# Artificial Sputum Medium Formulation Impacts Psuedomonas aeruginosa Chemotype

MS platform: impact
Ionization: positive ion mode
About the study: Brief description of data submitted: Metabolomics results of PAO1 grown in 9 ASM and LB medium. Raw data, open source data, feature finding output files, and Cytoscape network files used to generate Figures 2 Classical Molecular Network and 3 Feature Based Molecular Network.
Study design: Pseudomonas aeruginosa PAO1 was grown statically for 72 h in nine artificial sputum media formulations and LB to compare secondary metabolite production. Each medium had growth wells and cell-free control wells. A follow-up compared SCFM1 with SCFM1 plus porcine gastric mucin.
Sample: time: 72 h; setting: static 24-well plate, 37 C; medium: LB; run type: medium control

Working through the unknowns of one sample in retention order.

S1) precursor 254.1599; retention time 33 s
98.0601, 65 "C5H8NO+" | 125.0705, 175 "C6H9N2O+" | 167.1167, 212 "C9H15N2O+ (C2H5N3O lost)" | 194.1282, 43 "C10H16N3O+ (CH4N2O lost)" | 195.1116, 1000 "C10H15N2O2+ (CH5N3 lost)" | 196.1145, 79 |
254.1597, 113 "precursor"
ID: [M+H]+ of C11H19N5O2; a weak lead is Verpacamide A, NC(N)=NCCCC1NC(=O)C2CCCN2C1=O or something close to it. Class: Carboxylic acids and derivatives. Estimated probability 0.59.
Possible structures for C11H19N5O2 [M+H]+ (probability): 0.59 Verpacamide A, NC(N)=NCCCC1NC(=O)C2CCCN2C1=O; 0.41 something else

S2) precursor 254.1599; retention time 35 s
98.0604, 74 "C5H8NO+" | 125.0703, 183 "C6H9N2O+" | 167.1169, 224 "C9H15N2O+ (C2H5N3O lost)" | 194.1282, 42 "C10H16N3O+ (CH4N2O lost)" | 195.1114, 1000 "C10H15N2O2+ (CH5N3 lost)" | 196.1149, 84 |
254.1595, 106 "precursor"
ID: [M+H]+ of C11H19N5O2; a weak lead is Verpacamide A, NC(N)=NCCCC1NC(=O)C2CCCN2C1=O or something close to it. Class: Carboxylic acids and derivatives. Estimated probability 0.59.
Possible structures for C11H19N5O2 [M+H]+ (probability): 0.59 Verpacamide A, NC(N)=NCCCC1NC(=O)C2CCCN2C1=O; 0.41 something else

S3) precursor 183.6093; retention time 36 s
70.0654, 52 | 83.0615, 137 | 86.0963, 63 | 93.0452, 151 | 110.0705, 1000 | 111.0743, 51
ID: Unassigned.

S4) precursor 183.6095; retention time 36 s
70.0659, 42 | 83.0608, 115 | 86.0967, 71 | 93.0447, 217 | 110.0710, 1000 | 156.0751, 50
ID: No annotation.

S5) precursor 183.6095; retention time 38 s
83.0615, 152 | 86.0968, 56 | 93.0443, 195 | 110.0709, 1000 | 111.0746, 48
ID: No annotation.

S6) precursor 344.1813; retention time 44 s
70.0649, 216 "C4H8N+" | 72.0811, 236 "C4H10N+" | 84.0457, 193 | 102.0563, 170 | 116.0704, 1000 "C5H10NO2+" | 129.1029, 208 "C6H13N2O+" |
136.0632, 387 | 201.1220, 817 "C9H17N2O3+" | 227.1033, 759 "C10H15N2O4+" | 229.1167, 150 "C10H17N2O4+"
ID: [M+H]+ of C15H25N3O6; a weak lead is Glu-Val-Pro, CC(C)C(NC(=O)C(N)CCC(=O)O)C(=O)N1CCCC1C(=O)O or something close to it. Estimated probability 0.53.
Possible structures for C15H25N3O6 [M+H]+ (probability): 0.53 Glu-Val-Pro, CC(C)C(NC(=O)C(N)CCC(=O)O)C(=O)N1CCCC1C(=O)O; 0.47 something else

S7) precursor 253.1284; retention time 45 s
84.0789, 152 | 98.0605, 126 "C5H8NO+" | 110.0707, 167 "C5H8N3+" | 120.0801, 203 "C8H10N+" | 130.0897, 132 | 136.0620, 678 |
142.9533, 156 | 153.9793, 167 | 158.9386, 123 | 195.1117, 1000 "C10H15N2O2+ (CH2N2O lost)"
ID: Best ion formula, uncertain: C11H17N4O3+. This spectrum alone may not be enough to confirm it. Estimated probability 0.60.
Possible structures for C11H16N4O3 [M+H]+ (probability): 0.09 Histidylproline, NC(Cc1c[nH]cn1)C(=O)N1CCCC1C(=O)O; 0.03 Pro-His, O=C(O)C(Cc1cnc[nH]1)NC(=O)C1CCCN1; 0.88 something else

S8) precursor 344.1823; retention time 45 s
70.0667, 258 | 72.0812, 289 "C4H10N+" | 102.0541, 327 "C4H8NO2+" | 116.0699, 1000 "C5H10NO2+" | 117.0757, 133 | 183.1116, 226 "C9H15N2O2+" |
199.1066, 176 "C9H15N2O3+" | 201.1229, 958 "C9H17N2O3+" | 227.1022, 560 "C10H15N2O4+" | 229.1195, 225 "C10H17N2O4+"
ID: [M+H]+ of C15H25N3O6; a weak lead is Glu-Val-Pro, CC(C)C(NC(=O)C(N)CCC(=O)O)C(=O)N1CCCC1C(=O)O or something close to it. Class: Carboxylic acids and derivatives. Estimated probability 0.53.
Possible structures for C15H25N3O6 [M+H]+ (probability): 0.53 Glu-Val-Pro, CC(C)C(NC(=O)C(N)CCC(=O)O)C(=O)N1CCCC1C(=O)O; 0.47 something else

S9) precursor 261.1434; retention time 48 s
84.0449, 345 "C4H6NO+" | 86.0975, 324 "C5H12N+" | 98.9758, 1000 | 102.0566, 96 | 107.0501, 125 "C7H7O+" | 116.9869, 102 |
132.1007, 206 "C6H14NO2+" | 136.0747, 140 "C8H10NO+" | 158.9951, 141 | 197.1296, 177 "C10H17N2O2+ (CH2O2 + H2O lost)"
ID: Best ion formula, uncertain: C11H21N2O5+. Estimated probability 0.72.
Possible structures for C11H20N2O5 [M+H]+ (probability): 0.17 Glu-Leu, CC(C)CC(NC(=O)C(N)CCC(=O)O)C(=O)O; 0.04 glutamylisoleucine, CCC(C)C(NC(=O)C(N)CCC(=O)O)C(=O)O; 0.79 something else

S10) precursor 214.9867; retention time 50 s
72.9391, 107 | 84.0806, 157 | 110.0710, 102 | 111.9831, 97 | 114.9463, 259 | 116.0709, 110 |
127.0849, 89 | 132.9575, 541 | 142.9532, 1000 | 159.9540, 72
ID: Reads as inorganic or metal-containing ion. Estimated probability 0.80.

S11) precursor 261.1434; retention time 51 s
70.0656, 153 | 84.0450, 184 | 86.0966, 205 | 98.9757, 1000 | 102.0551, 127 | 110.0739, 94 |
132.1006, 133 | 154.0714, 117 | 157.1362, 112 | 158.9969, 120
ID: Best ion formula, uncertain: C11H21N2O5+. Much of the strong signal is not assigned to this ion.

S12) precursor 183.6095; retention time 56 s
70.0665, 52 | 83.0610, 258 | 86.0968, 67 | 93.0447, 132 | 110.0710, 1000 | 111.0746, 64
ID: Unknown.

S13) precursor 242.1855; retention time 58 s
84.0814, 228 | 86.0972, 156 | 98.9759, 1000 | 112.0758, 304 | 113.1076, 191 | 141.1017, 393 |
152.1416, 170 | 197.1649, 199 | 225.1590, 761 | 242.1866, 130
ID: Losses from the precursor: NH3 to 225.1590, CH3NO to 197.1649. Fragments with one fitting formula: 113.1076 C6H13N2+, 86.0972 C5H12N+, 84.0814 C5H10N+. Commonly read as 86.0972 (leucine or isoleucine immonium), 84.0814 (lysine or pipecolate immonium), though other structures fit.

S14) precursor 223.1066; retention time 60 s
70.0662, 154 "C4H8N+" | 84.0823, 146 | 91.0561, 74 | 114.0952, 68 | 116.0694, 71 "C5H10NO2+" | 120.0800, 1000 "C8H10N+" |
121.0847, 213 | 129.1011, 79 | 145.0075, 131 | 163.0175, 87
ID: Best ion formula, uncertain: C11H15N2O3+. Estimated probability 0.68.

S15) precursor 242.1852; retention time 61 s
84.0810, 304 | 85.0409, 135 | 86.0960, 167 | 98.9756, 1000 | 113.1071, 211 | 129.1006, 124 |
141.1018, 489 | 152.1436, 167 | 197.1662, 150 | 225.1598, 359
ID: Losses from the precursor: NH3 to 225.1598. Fragments with one fitting formula: 152.1436 C10H18N+, 113.1071 C6H13N2+, 86.0960 C5H12N+, 84.0810 C5H10N+. Commonly read as 86.0960 (leucine or isoleucine immonium), 84.0810 (lysine or pipecolate immonium), though other structures fit.
